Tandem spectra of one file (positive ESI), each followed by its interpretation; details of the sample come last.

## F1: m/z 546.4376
- 57.0708 (6) = C4H9+
- 59.0612 (24)
- 70.0658 (5)
- 88.0764 (17)
- 91.9294 (22)
- 91.9358 (6)
- 102.0918 (7)
- 104.1075 (15)
- 159.8563 (4)
- 256.2638 (100) = C16H34NO+
- 257.2677 (5)
- 264.2933 (3)
- 487.2751 (4)
- 529.3744 (4)
- 546.4370 (74) = C30H60NO7+ (precursor)
-> Composition C30H60NO7+; not identified further. Class: Fatty Acyls. A better scan would help confirm this. Retention time: 6.6 min.

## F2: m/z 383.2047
- 57.0708 (3) = C4H9+ from *CCCC
- 59.0613 (7)
- 67.0553 (8) = C5H7+
- 69.0708 (10) = C5H9+
- 81.0706 (29) = C6H9+
- 83.0864 (10) = C6H11+
- 85.1021 (3) = C6H13+
- 87.0450 (3) = C4H7O2+
- 91.9288 (10)
- 91.9349 (6)
- 93.0706 (3) = C7H9+
- 95.0863 (11) = C7H11+
- 97.1020 (11) = C7H13+
- 103.0760 (20) = C5H11O2+ from *C(=O)OCCCC
- 107.0862 (3) = C8H11+
- 109.1020 (11) = C8H13+
- 119.0862 (3) = C9H11+
- 121.1017 (4) = C9H13+
- 133.1016 (4) = C10H13+
- 135.1173 (3) = C10H15+
- 147.1170 (5) = C11H15+
- 245.2260 (8)
- 263.2369 (13)
- 264.2416 (6)
- 295.2639 (12)
- 296.2665 (3)
- 333.2367 (3)
- 383.2048 (100) = C18H32NaO7+ (precursor)
-> Likely Tributyl citrate, CCCCOC(=O)CC(O)(CC(=O)OCCCC)C(=O)OCCCC (C18H32O7, [M+Na]+). A better scan would help confirm this. Retention time: 6.6 min.
Ranked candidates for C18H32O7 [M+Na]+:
- 74% Tributyl citrate, CCCCOC(=O)CC(O)(CC(=O)OCCCC)C(=O)OCCCC
- 26% other

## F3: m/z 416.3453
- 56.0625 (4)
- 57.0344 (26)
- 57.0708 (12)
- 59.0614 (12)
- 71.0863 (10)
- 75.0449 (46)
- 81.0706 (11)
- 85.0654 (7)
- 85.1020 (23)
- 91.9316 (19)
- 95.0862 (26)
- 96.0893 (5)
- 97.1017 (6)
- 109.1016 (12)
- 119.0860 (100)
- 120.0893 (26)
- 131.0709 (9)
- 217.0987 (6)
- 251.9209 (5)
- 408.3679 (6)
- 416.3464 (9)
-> Ion formula probably C24H47O5+. Retention time: 6.2 min.

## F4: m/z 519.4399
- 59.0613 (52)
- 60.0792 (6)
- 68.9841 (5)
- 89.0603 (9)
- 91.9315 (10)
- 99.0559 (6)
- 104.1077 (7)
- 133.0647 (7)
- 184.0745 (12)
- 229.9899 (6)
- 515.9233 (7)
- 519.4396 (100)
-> Composition C31H60NaO4+; not identified further. Another ion of the same compound would help confirm this. Retention time: 6.5 min.

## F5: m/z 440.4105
- 57.0708 (10) = C4H9+
- 59.0612 (20)
- 62.0609 (19) = C2H8NO+
- 71.0864 (10) = C5H11+
- 75.9204 (4)
- 81.0705 (5) = C6H9+
- 84.0812 (4) = C5H10N+
- 85.0653 (6) = C5H9O+
- 85.1018 (7) = C6H13+
- 87.0447 (7) = C4H7O2+
- 88.1125 (6) = C5H14N+
- 90.0682 (5)
- 91.9328 (6)
- 101.0604 (9) = C5H9O2+
- 102.0918 (27) = C5H12NO+
- 102.1288 (7) = C6H16N+
- 106.1228 (5)
- 111.0446 (8) = C6H7O2+
- 129.0547 (10) = C6H9O3+
- 147.0654 (8)
- 178.8680 (4)
- 283.2633 (51) = C18H35O2+ (C9H19NO lost)
- 284.2661 (5)
- 300.2905 (5) = C18H38NO2+ (C9H16O lost)
- 340.3205 (61) = C21H42NO2+ (C6H12O lost)
- 440.4110 (100) = C27H54NO3+ (precursor)
-> C27H54NO3+; most likely C27H53NO3 as [M+H]+. No structure assigned. A better scan would help confirm this. Retention time: 6.4 min.
Ranked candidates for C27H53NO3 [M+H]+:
- 18% CCCCCCCCCCCCCCCC(=O)OCCN1C(C)(C)CC(O)CC1(C)C (in silico)
- 82% other

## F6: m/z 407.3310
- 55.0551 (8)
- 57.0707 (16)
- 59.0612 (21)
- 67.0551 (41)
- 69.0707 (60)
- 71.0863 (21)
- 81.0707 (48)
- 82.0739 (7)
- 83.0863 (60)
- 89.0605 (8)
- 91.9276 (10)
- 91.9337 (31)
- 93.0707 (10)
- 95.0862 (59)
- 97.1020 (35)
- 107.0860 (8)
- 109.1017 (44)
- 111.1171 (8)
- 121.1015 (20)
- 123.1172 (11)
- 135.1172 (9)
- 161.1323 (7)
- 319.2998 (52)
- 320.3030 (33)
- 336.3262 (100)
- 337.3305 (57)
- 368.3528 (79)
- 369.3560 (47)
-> Small ions: 135.1172 C10H15+, 123.1172 C9H15+, 121.1015 C9H13+, 111.1171 C8H15+, 109.1017 C8H13+, 107.0860 C8H11+, 97.1020 C7H13+, 95.0862 C7H11+, 93.0707 C7H9+, 89.0605 C4H9O2+, 83.0863 C6H11+, 81.0707 C6H9+, 71.0863 C5H11+, 69.0707 C5H9+, 67.0551 C5H7+, 59.0612 C2H7N2+, 57.0707 C4H9+, 55.0551 C4H7+. Retention time: 6.3 min.

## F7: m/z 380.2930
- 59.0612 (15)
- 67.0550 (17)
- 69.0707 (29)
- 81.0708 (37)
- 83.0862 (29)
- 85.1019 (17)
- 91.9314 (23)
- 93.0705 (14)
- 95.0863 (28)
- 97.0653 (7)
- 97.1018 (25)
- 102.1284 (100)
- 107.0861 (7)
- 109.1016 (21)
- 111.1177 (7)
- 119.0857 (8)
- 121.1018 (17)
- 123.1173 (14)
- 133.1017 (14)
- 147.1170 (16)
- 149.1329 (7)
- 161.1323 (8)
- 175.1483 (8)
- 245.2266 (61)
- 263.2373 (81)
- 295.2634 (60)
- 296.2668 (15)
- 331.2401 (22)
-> Small ions: 149.1329 C11H17+, 133.1017 C10H13+, 123.1173 C9H15+, 121.1018 C9H13+, 119.0857 C9H11+, 111.1177 C8H15+, 109.1016 C8H13+, 107.0861 C8H11+, 102.1284 C6H16N+, 97.1018 C7H13+, 95.0863 C7H11+, 93.0705 C7H9+, 85.1019 C6H13+, 83.0862 C6H11+, 81.0708 C6H9+, 69.0707 C5H9+, 67.0550 C5H7+, 59.0612 C2H7N2+. Formula candidates: C19H43NO4P+, score 0.22. Retention time: 6.6 min.

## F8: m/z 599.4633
- 59.0612 (100) = C2H7N2+
- 73.0292 (13) = C3H5O2+
- 88.1128 (26) = C5H14N+
- 89.0602 (3)
- 91.9317 (25)
- 116.1438 (3)
- 184.7885 (2)
-> Ion formula probably C33H63N2O7+. Another ion of the same compound would help confirm this. Retention time: 6.5 min.

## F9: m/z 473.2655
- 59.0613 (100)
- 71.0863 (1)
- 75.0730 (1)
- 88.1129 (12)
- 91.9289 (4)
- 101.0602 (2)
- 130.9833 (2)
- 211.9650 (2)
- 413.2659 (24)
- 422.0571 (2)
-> Small ions: 88.1129 C5H14N+, 59.0613 C2H7N2+. Formula candidates: C26H37N2O6+, score 0.19; C23H41N2O6S+, score 0.09. Retention time: 6.3 min.

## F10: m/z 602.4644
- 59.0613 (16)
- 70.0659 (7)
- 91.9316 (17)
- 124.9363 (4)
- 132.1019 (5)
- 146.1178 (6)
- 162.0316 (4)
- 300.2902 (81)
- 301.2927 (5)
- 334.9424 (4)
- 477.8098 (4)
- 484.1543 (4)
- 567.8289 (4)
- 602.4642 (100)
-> Small ions: 70.0659 C4H8N+, 59.0613 C2H7N2+. Retention time: 6.6 min.

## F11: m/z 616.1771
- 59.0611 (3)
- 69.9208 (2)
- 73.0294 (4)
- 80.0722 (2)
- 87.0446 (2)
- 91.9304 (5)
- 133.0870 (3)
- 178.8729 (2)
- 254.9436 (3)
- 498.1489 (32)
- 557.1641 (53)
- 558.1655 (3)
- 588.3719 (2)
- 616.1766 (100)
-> Small ions: 73.0294 C3H5O2+, 59.0611 C2H7N2+. Retention time: 6.3 min.

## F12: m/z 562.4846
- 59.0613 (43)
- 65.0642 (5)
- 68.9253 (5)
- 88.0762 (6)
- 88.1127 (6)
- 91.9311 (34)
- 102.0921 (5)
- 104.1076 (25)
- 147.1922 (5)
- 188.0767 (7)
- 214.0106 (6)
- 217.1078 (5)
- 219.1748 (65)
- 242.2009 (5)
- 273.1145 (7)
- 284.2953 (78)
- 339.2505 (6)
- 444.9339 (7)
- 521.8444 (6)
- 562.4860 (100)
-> Small ions: 104.1076 C5H14NO+, 88.1127 C5H14N+, 88.0762 C4H10NO+, 59.0613 C2H7N2+. Possible markers: 104.1076 (choline). Retention time: 6.4 min.

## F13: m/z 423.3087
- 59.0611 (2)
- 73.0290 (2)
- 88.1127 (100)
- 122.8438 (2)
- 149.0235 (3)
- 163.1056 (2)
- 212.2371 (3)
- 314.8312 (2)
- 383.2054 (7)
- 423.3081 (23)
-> Ion formula probably C23H44NaO5+. Another ion of the same compound would help confirm this. Much of the strong signal is not assigned to this ion. Retention time: 6.4 min.

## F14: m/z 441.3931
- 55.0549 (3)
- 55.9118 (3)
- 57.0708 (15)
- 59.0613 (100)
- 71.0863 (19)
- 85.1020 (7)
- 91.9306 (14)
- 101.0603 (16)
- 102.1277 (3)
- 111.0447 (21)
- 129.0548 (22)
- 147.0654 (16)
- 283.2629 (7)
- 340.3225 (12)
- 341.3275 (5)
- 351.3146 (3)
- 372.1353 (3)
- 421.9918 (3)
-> C27H53O4+; most likely C27H52O4 as [M+H]+. No structure assigned. Retention time: 6.4 min.

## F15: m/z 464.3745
- 57.0711 (2)
- 59.0613 (27)
- 59.9111 (2)
- 74.0972 (100) = C4H12N+
- 86.0660 (2)
- 88.1127 (29) = C5H14N+
- 91.9296 (10)
- 91.9349 (3)
- 95.1234 (3)
- 149.0237 (3)
- 159.9670 (3)
- 196.2104 (2)
- 257.0760 (2)
- 266.1054 (2)
- 403.8086 (3)
- 423.3121 (13)
-> Ion formula probably C28H50NO4+. A better scan would help confirm this. Retention time: 6.5 min.

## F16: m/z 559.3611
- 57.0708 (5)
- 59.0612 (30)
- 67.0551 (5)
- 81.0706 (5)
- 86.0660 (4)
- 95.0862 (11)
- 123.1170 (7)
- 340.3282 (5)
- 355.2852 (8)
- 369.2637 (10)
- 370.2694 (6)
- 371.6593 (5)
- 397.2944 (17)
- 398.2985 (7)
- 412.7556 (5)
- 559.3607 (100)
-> Small ions: 123.1170 C9H15+, 95.0862 C7H11+, 81.0706 C6H9+, 67.0551 C5H7+, 59.0612 C2H7N2+, 57.0708 C4H9+. Retention time: 6.6 min.

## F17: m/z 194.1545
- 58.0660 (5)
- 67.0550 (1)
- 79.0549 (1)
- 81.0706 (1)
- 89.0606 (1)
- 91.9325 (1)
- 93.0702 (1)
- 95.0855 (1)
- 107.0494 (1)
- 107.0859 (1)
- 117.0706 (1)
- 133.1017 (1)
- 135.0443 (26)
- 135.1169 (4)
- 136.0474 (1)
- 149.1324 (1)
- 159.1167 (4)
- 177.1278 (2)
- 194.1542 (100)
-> C12H20NO+; most likely C12H19NO as [M+H]+. No structure assigned. Retention time: 6.2 min.

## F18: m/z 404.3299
- 55.0551 (11) = C4H7+
- 57.0708 (10) = C4H9+
- 67.0550 (21) = C5H7+
- 69.0707 (44) = C5H9+
- 71.0863 (8) = C5H11+
- 81.0706 (45) = C6H9+
- 83.0862 (41) = C6H11+
- 93.0706 (10) = C7H9+
- 95.0861 (46) = C7H11+
- 97.1018 (31) = C7H13+
- 100.0764 (7) = C5H10NO+
- 107.0861 (10) = C8H11+
- 109.1018 (27) = C8H13+
- 111.1172 (10) = C8H15+
- 114.0918 (8) = C6H12NO+
- 119.0861 (8) = C9H11+
- 121.1014 (15) = C9H13+
- 123.1172 (14) = C9H15+
- 129.0185 (8)
- 133.1017 (9) = C10H13+
- 135.1170 (12) = C10H15+
- 301.2890 (18)
- 319.2997 (44)
- 320.3047 (7)
- 336.3263 (100) = C22H42NO+ (CH5ClO lost)
- 337.3295 (17)
- 368.3526 (88) = C23H46NO2+ (HCl lost)
- 369.3553 (16)
-> Ion formula probably C23H47ClNO2+. Retention time: 6.3 min.

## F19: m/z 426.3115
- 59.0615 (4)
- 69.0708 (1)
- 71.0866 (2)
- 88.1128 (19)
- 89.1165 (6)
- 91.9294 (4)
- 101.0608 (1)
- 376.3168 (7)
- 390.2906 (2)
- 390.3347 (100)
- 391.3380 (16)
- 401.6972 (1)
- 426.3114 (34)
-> Precursor loses HCl to 390.3347. Small ions: 88.1128 C5H14N+. Retention time: 6.4 min.

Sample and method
Species: Homo sapiens
Instrument: Q-Exactive
Preparation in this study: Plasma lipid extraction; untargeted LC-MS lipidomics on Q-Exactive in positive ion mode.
Material: plasma
Method: positive mode LC-MS, Q-Exactive
Clinical group: early-stage lung cancer
Data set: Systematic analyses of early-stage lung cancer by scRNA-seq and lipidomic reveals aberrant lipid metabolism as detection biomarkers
